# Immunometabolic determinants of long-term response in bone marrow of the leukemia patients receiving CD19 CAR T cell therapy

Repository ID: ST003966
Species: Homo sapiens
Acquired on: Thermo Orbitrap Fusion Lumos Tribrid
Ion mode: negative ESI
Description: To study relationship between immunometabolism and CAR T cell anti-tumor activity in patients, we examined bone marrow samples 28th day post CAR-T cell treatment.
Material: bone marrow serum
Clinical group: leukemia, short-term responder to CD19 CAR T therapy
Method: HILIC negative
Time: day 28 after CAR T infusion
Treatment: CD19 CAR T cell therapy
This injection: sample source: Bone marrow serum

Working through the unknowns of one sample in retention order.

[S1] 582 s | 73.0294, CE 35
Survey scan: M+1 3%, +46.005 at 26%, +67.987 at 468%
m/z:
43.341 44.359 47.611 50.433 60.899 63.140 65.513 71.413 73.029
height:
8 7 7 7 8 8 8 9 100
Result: Ion formula C3H5O2-; adduct and structure open. This scan alone may not settle the call.

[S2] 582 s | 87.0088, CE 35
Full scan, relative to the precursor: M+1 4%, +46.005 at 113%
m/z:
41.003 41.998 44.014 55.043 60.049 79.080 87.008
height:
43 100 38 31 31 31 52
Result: Tentative composition C3H3O3-. Much of the strong signal is not assigned to this ion.

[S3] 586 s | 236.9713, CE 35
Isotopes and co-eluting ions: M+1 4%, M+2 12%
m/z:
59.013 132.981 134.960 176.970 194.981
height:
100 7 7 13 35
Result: Reads as inorganic or metal-containing ion. Confidence 0.80.

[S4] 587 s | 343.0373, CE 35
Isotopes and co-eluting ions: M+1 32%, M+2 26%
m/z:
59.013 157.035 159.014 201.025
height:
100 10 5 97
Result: Low-mass fragments fit 59.013 C2H3O2-. Formula candidates: C14H10F3N2O3S- 0.28.

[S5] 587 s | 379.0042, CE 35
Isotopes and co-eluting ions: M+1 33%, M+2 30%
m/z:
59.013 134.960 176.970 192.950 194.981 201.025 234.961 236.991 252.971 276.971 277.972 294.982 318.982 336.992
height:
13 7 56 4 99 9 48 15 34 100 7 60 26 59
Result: Reads as inorganic or metal-containing ion. Confidence 0.80.

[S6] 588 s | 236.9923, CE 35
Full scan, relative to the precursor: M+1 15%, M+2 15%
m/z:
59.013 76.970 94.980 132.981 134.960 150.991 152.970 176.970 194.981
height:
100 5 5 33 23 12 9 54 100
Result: Reads as inorganic or metal-containing ion. Confidence 0.80.

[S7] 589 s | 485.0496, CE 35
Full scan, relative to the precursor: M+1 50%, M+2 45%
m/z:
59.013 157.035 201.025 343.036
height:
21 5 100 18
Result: Low-mass fragments fit 59.013 C2H3O2-.

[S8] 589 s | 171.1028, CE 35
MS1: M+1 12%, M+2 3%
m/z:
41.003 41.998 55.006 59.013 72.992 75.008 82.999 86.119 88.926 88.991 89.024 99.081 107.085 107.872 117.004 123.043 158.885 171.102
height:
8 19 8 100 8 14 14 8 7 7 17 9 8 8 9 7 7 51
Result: C9H15O3-; most likely C9H16O3 as [M-H]-. No structure assigned. Confidence 0.81.
Assigned peaks: 41.003 = C2HO- (C7H14O2 lost) | 59.013 = C2H3O2- (C7H12O lost) | 72.992 = C2HO3- (C7H14 lost) | 75.008 = C2H3O3- (C7H12 lost) | 89.024 = C3H5O3- (C6H10 lost) | 99.081 = C6H11O- (C3H4O2 lost) | 171.102 = C9H15O3- precursor
